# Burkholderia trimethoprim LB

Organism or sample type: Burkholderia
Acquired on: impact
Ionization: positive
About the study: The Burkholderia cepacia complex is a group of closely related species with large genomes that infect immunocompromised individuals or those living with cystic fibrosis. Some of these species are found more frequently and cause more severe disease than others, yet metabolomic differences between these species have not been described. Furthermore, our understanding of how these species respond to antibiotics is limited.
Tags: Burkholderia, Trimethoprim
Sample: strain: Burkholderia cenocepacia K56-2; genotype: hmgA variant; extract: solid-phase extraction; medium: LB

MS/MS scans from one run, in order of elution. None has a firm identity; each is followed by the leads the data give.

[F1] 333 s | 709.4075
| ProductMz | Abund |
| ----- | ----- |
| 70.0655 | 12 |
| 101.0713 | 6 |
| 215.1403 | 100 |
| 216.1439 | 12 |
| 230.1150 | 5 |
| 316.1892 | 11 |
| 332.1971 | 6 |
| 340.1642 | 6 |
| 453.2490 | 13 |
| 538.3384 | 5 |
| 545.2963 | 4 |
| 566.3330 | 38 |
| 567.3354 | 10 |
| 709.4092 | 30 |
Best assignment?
Fragments with one fitting formula: 101.0713 C4H9N2O+, 70.0655 C4H8N+.

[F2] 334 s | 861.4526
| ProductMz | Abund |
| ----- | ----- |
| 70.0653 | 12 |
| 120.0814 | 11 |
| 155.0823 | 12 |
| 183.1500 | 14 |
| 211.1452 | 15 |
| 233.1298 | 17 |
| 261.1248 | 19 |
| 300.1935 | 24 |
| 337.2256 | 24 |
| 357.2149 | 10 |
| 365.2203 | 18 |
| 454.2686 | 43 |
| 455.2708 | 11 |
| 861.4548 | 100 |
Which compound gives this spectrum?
Fragments with one fitting formula: 70.0653 C4H8N+.

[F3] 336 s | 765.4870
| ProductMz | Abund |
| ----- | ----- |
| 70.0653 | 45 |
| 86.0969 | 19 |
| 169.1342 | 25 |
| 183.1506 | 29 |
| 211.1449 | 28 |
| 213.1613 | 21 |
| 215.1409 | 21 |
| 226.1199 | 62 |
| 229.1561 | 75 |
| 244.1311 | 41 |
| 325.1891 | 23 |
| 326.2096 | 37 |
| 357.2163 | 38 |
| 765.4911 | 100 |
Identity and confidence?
Fragments with one fitting formula: 86.0969 C5H12N+, 70.0653 C4H8N+.

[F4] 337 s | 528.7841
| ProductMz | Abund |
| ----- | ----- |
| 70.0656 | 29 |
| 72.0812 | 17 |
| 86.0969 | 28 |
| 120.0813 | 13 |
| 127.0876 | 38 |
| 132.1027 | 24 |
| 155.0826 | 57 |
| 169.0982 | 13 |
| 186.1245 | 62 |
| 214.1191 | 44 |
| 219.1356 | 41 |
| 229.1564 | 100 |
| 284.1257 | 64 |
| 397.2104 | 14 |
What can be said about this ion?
Fragments with one fitting formula: 120.0813 C8H10N+, 86.0969 C5H12N+, 72.0812 C4H10N+, 70.0656 C4H8N+.

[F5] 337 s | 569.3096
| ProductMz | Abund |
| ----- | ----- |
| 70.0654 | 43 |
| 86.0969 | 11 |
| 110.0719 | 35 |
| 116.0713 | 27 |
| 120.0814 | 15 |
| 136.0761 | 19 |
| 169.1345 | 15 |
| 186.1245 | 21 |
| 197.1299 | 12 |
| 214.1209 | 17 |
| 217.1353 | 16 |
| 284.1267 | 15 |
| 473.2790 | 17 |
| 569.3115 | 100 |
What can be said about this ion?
Fragments with one fitting formula: 136.0761 C8H10NO+, 86.0969 C5H12N+, 70.0654 C4H8N+.

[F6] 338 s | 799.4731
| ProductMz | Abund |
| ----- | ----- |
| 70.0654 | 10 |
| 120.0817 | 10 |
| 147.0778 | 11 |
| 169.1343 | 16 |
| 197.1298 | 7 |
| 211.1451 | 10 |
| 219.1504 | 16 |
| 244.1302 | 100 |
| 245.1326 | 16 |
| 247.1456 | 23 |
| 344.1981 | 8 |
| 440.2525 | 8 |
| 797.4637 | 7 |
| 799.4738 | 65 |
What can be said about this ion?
Ion C40H63N8O9+, likely [M+H]+ of C40H62N8O9; structure open. Class: Carboxylic acids and derivatives. Estimated probability 0.85.
Peaks:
  70.0654: C4H8N+
  169.1343: C9H17N2O+
  244.1302: C11H14N7+
  799.4738: C40H63N8O9+ precursor

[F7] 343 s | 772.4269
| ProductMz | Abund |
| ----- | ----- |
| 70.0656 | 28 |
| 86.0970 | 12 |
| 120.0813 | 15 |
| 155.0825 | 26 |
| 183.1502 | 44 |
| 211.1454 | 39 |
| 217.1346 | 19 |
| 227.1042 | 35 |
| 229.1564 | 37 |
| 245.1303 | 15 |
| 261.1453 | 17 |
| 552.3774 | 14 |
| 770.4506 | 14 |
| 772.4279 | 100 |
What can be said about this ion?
Fragments with one fitting formula: 86.0970 C5H12N+, 70.0656 C4H8N+.

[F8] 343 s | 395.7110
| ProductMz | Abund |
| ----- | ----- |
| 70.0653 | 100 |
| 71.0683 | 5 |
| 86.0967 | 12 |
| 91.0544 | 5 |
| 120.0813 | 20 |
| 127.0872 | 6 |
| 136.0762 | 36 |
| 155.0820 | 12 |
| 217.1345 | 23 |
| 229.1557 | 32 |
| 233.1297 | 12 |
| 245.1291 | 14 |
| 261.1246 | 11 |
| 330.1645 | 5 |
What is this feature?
Fragments with one fitting formula: 136.0762 C8H10NO+, 91.0544 C7H7+, 86.0967 C5H12N+, 70.0653 C4H8N+.

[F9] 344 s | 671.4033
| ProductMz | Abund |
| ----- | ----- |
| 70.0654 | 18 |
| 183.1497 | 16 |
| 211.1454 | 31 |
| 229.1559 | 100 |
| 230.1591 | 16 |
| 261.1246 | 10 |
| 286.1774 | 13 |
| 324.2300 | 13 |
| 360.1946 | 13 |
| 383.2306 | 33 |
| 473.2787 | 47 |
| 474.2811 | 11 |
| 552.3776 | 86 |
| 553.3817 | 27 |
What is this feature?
Fragments with one fitting formula: 70.0654 C4H8N+.

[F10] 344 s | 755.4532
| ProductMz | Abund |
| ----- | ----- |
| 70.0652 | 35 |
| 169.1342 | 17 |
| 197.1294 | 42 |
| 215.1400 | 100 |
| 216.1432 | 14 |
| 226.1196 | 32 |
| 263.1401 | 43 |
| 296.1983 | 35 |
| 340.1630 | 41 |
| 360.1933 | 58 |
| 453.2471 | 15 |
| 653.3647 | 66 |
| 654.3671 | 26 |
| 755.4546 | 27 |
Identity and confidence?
Fragments with one fitting formula: 70.0652 C4H8N+.

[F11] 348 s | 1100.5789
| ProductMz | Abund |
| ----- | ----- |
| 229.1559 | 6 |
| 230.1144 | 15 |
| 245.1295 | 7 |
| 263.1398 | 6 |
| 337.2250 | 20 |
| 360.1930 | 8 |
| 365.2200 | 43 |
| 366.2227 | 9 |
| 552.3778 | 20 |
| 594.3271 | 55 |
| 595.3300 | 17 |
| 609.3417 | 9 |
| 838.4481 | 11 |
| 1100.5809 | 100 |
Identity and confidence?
Ion formula C55H78N11O13+; adduct and structure open.

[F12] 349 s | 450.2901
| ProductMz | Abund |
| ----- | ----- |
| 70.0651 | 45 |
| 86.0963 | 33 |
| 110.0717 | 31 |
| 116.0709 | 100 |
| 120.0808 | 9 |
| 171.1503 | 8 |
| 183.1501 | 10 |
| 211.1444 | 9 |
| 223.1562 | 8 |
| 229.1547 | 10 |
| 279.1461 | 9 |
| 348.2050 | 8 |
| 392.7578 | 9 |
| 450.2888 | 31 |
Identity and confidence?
Fragments with one fitting formula: 120.0808 C8H10N+, 116.0709 C5H10NO2+, 86.0963 C5H12N+, 70.0651 C4H8N+.

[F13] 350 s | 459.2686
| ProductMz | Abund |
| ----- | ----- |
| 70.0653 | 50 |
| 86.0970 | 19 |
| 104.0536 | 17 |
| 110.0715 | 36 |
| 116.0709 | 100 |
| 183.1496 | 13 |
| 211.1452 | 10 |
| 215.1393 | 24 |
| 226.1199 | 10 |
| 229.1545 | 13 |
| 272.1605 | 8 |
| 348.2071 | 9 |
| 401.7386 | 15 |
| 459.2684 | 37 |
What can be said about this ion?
Fragments with one fitting formula: 116.0709 C5H10NO2+, 86.0970 C5H12N+, 70.0653 C4H8N+.

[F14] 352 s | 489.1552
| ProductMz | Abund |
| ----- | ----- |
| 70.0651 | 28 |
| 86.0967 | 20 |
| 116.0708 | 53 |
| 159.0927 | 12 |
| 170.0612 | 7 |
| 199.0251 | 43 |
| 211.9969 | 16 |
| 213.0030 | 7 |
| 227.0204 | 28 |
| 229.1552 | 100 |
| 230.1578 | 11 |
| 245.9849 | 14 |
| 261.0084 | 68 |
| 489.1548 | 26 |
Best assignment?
Fragments with one fitting formula: 116.0708 C5H10NO2+, 86.0967 C5H12N+, 70.0651 C4H8N+.

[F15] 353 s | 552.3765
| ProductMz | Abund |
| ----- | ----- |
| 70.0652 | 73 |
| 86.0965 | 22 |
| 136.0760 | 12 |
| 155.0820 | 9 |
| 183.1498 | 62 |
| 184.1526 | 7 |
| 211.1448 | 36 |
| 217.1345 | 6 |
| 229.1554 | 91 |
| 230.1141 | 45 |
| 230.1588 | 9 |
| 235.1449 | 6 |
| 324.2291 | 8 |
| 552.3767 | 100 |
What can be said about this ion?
Ion C28H50N5O6+, likely [M+H]+ of C28H49N5O6; structure open. Class: Carboxylic acids and derivatives. Estimated probability 0.95.
Peaks:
  70.0652: C4H8N+
  86.0965: C5H12N+
  136.0760: C8H10NO+
  155.0820: C7H11N2O2+
  211.1448: C11H19N2O2+
  230.1141: C9H16N3O4+
  552.3767: C28H50N5O6+ precursor
Chance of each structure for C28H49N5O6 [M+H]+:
  CC(C)CC(N)C(=O)N1CCCC1C(=O)NC(CC(C)C)C(=O)N1CCCC1C(=O)NC(CC(C)C)C(=O)O: 23%
  CCC(C)C(N)C(=O)N1CCCC1C(=O)NC(C(=O)N1CCCC1C(=O)NC(C(=O)O)C(C)CC)C(C)CC (in silico): 8%
  other: 69%

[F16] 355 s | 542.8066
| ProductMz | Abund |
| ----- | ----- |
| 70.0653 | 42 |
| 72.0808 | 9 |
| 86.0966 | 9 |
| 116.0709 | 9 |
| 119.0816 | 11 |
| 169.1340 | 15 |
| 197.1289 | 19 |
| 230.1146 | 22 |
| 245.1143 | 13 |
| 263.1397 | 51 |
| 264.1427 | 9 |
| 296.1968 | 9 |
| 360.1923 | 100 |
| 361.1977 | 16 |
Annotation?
Fragments with one fitting formula: 169.1340 C9H17N2O+, 119.0816 C4H11N2O2+, 116.0709 C5H10NO2+, 86.0966 C5H12N+, 72.0808 C4H10N+, 70.0653 C4H8N+.

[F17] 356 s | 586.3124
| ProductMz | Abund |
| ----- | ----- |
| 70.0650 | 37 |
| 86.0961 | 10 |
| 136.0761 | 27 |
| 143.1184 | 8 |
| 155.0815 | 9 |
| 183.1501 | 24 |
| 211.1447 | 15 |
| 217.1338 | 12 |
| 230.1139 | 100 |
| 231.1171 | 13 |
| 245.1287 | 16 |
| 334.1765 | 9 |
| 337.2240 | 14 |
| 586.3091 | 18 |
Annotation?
Fragments with one fitting formula: 155.0815 C7H11N2O2+, 143.1184 C7H15N2O+, 136.0761 C8H10NO+, 86.0961 C5H12N+, 70.0650 C4H8N+.

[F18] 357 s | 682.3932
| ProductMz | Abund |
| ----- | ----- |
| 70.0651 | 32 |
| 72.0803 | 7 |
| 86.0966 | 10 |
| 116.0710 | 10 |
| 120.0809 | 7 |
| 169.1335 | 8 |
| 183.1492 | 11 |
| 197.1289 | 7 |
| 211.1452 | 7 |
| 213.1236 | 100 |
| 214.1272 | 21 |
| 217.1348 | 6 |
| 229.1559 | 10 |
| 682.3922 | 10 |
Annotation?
Ion formula probably C35H52N7O7+. Another ion of the same compound would help confirm this. Estimated probability 0.68.
Peaks:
  70.0651: C4H8N+
  72.0803: C4H10N+
  86.0966: C5H12N+
  116.0710: C5H10NO2+
  120.0809: C8H10N+
  169.1335: C9H17N2O+
  197.1289: C10H17N2O2+
  213.1236: C10H17N2O3+
  682.3922: C35H52N7O7+ precursor

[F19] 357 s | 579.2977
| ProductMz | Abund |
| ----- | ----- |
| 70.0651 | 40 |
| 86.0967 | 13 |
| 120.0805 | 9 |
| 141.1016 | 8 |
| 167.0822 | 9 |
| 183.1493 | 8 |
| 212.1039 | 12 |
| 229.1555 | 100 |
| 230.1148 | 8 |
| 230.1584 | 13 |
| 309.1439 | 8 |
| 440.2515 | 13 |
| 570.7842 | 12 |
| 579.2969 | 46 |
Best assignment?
Fragments with one fitting formula: 120.0805 C8H10N+, 86.0967 C5H12N+, 70.0651 C4H8N+.

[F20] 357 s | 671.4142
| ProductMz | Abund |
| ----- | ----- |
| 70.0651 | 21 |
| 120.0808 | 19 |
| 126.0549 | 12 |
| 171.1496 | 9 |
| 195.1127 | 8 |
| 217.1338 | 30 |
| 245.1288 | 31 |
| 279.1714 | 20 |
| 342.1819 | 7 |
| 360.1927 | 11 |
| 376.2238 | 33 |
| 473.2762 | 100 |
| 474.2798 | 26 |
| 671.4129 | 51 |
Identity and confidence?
[M+H]+ of C35H54N6O7; a weak lead is CC(C)CC(NC(=O)C(Cc1ccccc1)NC(=O)C1CCCN1C(=O)C1CCCN1C(=O)C(NC(=O)C(N)C(C)C)C(C)C)C(=O)O or something close to it. Class: Polypeptides. Estimated probability 0.58.
Peaks:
  70.0651: C4H8N+
  120.0808: C8H10N+
  126.0549: C6H8NO2+
  171.1496: C9H19N2O+
  195.1127: C10H15N2O2+
  217.1338: C13H17N2O+
  245.1288: C14H17N2O2+
  342.1819: C19H24N3O3+
  473.2762: C25H37N4O5+
  671.4129: C35H55N6O7+ precursor
Chance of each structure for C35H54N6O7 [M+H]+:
  CC(C)CC(NC(=O)C(Cc1ccccc1)NC(=O)C1CCCN1C(=O)C1CCCN1C(=O)C(NC(=O)C(N)C(C)C)C(C)C)C(=O)O: 58%
  CCC(C)C(NC(=O)C(Cc1ccccc1)NC(=O)C1CCCN1C(=O)C1CCCN1C(=O)C(NC(=O)C(N)C(C)C)C(C)C)C(=O)O (in silico): 5%
  other: 37%

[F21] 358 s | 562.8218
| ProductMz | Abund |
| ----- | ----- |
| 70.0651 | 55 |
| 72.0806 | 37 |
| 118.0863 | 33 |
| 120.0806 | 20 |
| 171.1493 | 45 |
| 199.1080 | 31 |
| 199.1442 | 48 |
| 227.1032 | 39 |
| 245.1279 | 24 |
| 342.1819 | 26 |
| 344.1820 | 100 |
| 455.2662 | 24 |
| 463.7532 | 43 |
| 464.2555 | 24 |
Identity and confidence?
Fragments with one fitting formula: 171.1493 C9H19N2O+, 120.0806 C8H10N+, 118.0863 C5H12NO2+, 72.0806 C4H10N+, 70.0651 C4H8N+.

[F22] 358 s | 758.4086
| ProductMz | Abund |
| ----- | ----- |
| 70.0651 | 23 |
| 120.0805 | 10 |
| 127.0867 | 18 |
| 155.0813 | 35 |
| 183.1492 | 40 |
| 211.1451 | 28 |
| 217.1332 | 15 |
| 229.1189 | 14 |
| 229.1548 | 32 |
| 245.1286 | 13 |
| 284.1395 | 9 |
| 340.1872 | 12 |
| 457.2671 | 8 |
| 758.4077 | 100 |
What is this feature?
Ion C37H56N7O10+, likely [M+H]+ of C37H55N7O10; structure open. Estimated probability 0.80.
Peaks:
  70.0651: C4H8N+
  120.0805: C8H10N+
  127.0867: C6H11N2O+
  155.0813: C7H11N2O2+
  217.1332: C13H17N2O+
  229.1548: C11H21N2O3+
  245.1286: C14H17N2O2+
  284.1395: C16H18N3O2+
  758.4077: C37H56N7O10+ precursor

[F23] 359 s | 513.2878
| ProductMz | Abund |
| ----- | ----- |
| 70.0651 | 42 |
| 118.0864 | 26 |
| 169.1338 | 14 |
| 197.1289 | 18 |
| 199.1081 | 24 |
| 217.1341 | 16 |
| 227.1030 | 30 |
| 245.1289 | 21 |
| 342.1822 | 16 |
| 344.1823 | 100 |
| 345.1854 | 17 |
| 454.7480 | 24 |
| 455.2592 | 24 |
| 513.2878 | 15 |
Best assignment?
Fragments with one fitting formula: 169.1338 C9H17N2O+, 118.0864 C5H12NO2+, 70.0651 C4H8N+.

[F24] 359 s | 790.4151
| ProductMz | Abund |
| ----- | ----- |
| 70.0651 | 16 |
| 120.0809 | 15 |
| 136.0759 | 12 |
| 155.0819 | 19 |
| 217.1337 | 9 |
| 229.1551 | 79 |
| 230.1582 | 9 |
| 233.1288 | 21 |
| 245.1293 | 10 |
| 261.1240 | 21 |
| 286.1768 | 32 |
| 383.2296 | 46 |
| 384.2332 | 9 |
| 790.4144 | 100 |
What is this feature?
[M+H]+ of C41H55N7O9; probably CCC(C)C(NC(=O)C1CCCN1C(=O)CNC(=O)C1CCCN1C(=O)C(Cc1ccccc1)NC(=O)C1CCCN1C(=O)C(N)Cc1ccc(O)cc1)C(=O)O or a near isomer. Estimated probability 0.73.
Peaks:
  70.0651: C4H8N+
  120.0809: C8H10N+
  136.0759: C8H10NO+
  155.0819: C7H11N2O2+
  217.1337: C13H17N2O+
  229.1551: C11H21N2O3+
  233.1288: C13H17N2O2+
  261.1240: C14H17N2O3+
  790.4144: C41H56N7O9+ precursor
Chance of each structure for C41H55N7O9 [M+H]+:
  CCC(C)C(NC(=O)C1CCCN1C(=O)CNC(=O)C1CCCN1C(=O)C(Cc1ccccc1)NC(=O)C1CCCN1C(=O)C(N)Cc1ccc(O)cc1)C(=O)O: 73%
  other: 27%

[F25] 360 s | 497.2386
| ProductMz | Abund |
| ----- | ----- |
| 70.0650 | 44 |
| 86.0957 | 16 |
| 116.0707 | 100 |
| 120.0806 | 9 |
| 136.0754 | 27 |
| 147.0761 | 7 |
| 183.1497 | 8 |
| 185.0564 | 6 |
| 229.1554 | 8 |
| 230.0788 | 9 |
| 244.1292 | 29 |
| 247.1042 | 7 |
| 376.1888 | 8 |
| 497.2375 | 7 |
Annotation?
Fragments with one fitting formula: 147.0761 C5H11N2O3+, 136.0754 C8H10NO+, 120.0806 C8H10N+, 116.0707 C5H10NO2+, 86.0957 C5H12N+, 70.0650 C4H8N+.

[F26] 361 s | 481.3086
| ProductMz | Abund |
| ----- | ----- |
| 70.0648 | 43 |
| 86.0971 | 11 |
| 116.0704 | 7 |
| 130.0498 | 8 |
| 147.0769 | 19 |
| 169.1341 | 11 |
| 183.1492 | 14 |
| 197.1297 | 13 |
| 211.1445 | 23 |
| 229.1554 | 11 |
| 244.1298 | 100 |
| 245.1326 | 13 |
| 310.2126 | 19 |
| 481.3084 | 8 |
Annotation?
Fragments with one fitting formula: 130.0498 C5H8NO3+, 116.0704 C5H10NO2+, 70.0648 C4H8N+.

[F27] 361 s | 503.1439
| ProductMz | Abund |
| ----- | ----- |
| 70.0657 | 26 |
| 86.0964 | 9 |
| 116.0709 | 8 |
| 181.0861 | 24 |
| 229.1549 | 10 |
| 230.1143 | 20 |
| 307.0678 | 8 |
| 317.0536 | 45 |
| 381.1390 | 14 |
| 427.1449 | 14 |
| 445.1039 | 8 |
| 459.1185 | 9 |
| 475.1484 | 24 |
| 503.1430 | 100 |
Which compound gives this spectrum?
Ion formula probably C23H27N4O5S2+. This scan alone may not settle the call. Estimated probability 0.55.
Peaks:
  70.0657: C4H8N+
  86.0964: C5H12N+
  116.0709: C5H10NO2+
  181.0861: C10H13O3+
  229.1549: C11H21N2O3+
  307.0678: C13H15N4OS2+
  317.0536: C16H15NO2S2+•
  503.1430: C23H27N4O5S2+ precursor

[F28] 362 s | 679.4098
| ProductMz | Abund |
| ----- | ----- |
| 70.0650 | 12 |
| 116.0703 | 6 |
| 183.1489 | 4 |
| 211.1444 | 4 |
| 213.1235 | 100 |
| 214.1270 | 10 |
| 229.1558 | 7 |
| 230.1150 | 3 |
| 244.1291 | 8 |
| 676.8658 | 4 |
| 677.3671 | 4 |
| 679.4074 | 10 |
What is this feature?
Fragments with one fitting formula: 116.0703 C5H10NO2+, 70.0650 C4H8N+.

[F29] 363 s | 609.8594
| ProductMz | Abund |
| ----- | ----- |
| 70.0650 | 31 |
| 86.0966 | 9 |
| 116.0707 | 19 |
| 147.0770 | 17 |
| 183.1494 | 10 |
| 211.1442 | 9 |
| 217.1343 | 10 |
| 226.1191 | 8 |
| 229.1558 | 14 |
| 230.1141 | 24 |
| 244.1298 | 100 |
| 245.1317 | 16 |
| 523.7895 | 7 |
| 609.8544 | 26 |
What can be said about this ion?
Fragments with one fitting formula: 116.0707 C5H10NO2+, 86.0966 C5H12N+, 70.0650 C4H8N+.
